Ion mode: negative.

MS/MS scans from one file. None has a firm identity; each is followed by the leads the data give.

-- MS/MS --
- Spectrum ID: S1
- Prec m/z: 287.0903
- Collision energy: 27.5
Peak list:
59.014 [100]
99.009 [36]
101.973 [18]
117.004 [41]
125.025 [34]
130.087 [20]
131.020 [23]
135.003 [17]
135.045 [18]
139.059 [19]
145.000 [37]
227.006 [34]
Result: Low-mass fragments fit 130.087 C6H12NO2-, 125.025 C6H5O3-, 99.009 C4H3O3-, 59.014 C2H3O2-.

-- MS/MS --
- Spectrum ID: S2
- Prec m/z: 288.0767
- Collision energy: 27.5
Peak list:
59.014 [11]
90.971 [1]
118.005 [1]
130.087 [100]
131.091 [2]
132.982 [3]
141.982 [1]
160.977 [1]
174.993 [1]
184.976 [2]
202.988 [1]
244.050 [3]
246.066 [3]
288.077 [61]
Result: Low-mass fragments fit 130.087 C6H12NO2-, 59.014 C2H3O2-. Ranked ion formulas (unconfirmed): C8H20NO6P2- (52% of fragment height).

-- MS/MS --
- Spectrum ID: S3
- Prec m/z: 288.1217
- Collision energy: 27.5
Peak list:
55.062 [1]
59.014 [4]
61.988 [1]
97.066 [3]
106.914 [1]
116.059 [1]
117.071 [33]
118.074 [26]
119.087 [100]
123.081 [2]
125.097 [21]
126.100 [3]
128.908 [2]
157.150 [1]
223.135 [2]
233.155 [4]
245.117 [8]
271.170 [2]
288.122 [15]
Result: Ranked ion formulas (unconfirmed): C9H23NO7P- (66% of fragment height). Under C9H23NO7P-: fragments: 245.117 C8H22O6P-, 125.097 C8H13O-, 119.087 C9H11-, 117.071 C9H9-, 59.014 C2H3O2-.

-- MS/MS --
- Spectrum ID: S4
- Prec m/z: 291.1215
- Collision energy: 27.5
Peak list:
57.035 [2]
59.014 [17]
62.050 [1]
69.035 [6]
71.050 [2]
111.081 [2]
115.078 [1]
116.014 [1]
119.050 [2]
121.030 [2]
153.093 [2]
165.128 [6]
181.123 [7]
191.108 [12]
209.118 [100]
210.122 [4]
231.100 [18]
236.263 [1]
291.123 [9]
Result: Precursor loses C2H4O2 to 231.100. Low-mass fragments fit 69.035 C4H5O-, 59.014 C2H3O2-.

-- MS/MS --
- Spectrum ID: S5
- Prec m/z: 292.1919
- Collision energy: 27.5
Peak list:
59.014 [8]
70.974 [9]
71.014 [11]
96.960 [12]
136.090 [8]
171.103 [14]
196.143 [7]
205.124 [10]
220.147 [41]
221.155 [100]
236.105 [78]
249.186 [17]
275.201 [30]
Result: Likely formula C17H27NO3 ([M-H]-, ion C17H26NO3-).
Peak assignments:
249.186 C16H25O2-
221.155 C14H21O2-
220.147 C14H20O2-•
205.124 C13H17O2-
171.103 C9H15O3-
71.014 C3H3O2-
59.014 C2H3O2-

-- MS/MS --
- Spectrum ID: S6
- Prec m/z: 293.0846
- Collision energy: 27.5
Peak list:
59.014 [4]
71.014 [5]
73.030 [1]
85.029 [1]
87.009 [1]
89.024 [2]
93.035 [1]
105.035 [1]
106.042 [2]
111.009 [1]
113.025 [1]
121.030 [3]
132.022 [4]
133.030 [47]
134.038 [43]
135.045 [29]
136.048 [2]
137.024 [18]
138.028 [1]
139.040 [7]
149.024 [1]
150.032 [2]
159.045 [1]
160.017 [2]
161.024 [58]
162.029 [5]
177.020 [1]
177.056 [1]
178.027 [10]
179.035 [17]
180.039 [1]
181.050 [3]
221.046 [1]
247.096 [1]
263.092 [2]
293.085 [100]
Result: Low-mass fragments fit 139.040 C7H7O3-, 71.014 C3H3O2-, 59.014 C2H3O2-. Ranked ion formulas (unconfirmed): C15H17O4S- (92% of fragment height).

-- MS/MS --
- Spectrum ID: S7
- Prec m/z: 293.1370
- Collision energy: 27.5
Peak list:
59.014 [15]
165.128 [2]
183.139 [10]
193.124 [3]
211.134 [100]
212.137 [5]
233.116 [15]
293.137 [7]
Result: Precursor loses C2H4O2 to 233.116. Low-mass fragments fit 59.014 C2H3O2-. Ranked ion formulas (unconfirmed): C14H20F3O3- (91% of fragment height).

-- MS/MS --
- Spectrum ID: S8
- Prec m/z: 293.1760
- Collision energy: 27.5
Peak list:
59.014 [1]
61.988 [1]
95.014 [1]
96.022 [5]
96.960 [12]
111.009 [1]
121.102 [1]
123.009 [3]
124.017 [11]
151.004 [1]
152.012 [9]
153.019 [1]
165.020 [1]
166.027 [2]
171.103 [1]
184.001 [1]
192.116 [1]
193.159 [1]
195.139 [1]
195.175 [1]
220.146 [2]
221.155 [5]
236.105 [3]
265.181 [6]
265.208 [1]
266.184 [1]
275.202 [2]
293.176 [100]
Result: Embelin, CCCCCCCCCCCC1=C(O)C(=O)C=C(O)C1=O or a close isomer (C17H26O4, [M-H]-). Class: Organooxygen compounds.
Peak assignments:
293.176 C17H25O4- precursor
265.181 C16H25O3-
236.105 C13H16O4-•
221.155 C14H21O2-
195.175 C13H23O-
195.139 C12H19O2-
171.103 C9H15O3-
166.027 C8H6O4-•
165.020 C8H5O4-
152.012 C7H4O4-•
124.017 C6H4O3-•
121.102 C9H13-
111.009 C5H3O3-
96.022 C5H4O2-•
95.014 C5H3O2-
59.014 C2H3O2-
Chance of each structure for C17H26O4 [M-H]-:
Embelin, CCCCCCCCCCCC1=C(O)C(=O)C=C(O)C1=O: 96%
none of these: 4%
